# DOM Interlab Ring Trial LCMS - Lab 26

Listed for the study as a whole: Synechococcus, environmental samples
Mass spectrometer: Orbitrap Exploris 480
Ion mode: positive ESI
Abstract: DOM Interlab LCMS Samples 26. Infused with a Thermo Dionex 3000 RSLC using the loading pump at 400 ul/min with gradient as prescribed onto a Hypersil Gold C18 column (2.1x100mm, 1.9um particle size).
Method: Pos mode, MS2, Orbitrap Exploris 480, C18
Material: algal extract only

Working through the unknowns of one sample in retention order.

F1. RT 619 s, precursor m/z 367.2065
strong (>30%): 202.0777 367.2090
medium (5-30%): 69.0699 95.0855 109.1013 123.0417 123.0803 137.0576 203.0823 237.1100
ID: Small ions: 123.0803 C8H11O+, 109.1013 C8H13+, 95.0855 C7H11+, 69.0699 C5H9+. Tentative formulas, best first: C27H27O+ (score 0.12, explains 54%).

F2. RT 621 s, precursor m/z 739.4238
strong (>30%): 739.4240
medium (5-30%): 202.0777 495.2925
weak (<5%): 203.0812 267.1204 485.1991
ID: No annotation.

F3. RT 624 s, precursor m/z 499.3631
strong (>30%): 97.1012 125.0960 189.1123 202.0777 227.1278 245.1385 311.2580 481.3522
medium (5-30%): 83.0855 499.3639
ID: Likely formula C28H50O7 ([M+H]+, ion C28H51O7+).
Peaks: 499.3639 = precursor; 481.3522 = C28H49O6+ (loss of H2O); 311.2580 = C19H35O3+ (loss of C9H16O4); 245.1385 = C12H21O5+; 227.1278 = C12H19O4+; 189.1123 = C9H17O4+; 125.0960 = C8H13O+; 97.1012 = C7H13+; 83.0855 = C6H11+

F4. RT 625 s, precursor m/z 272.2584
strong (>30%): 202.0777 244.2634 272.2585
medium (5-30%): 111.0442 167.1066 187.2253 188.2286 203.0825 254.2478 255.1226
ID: Best ion formula, uncertain: C16H34NO2+.

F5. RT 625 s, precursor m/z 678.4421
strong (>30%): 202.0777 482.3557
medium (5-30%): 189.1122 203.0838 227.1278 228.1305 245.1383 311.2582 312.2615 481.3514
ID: Not annotated.

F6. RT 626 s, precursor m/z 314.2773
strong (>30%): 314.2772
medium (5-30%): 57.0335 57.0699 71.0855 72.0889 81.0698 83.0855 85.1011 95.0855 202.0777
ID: Best ion formula, uncertain: C19H37O3+. The selected precursor is its M+1 isotope peak.

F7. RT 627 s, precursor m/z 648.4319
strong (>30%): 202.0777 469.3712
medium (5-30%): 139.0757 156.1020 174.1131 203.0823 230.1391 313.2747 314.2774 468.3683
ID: Small ions: 156.1020 C8H14NO2+, 139.0757 C8H11O2+.

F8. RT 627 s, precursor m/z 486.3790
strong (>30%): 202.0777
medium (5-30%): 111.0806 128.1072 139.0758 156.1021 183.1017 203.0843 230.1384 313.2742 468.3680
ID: Mass differences fit H2O to 468.3680. Small ions: 156.1021 C8H14NO2+, 139.0758 C8H11O2+, 128.1072 C7H14NO+, 111.0806 C7H11O+.
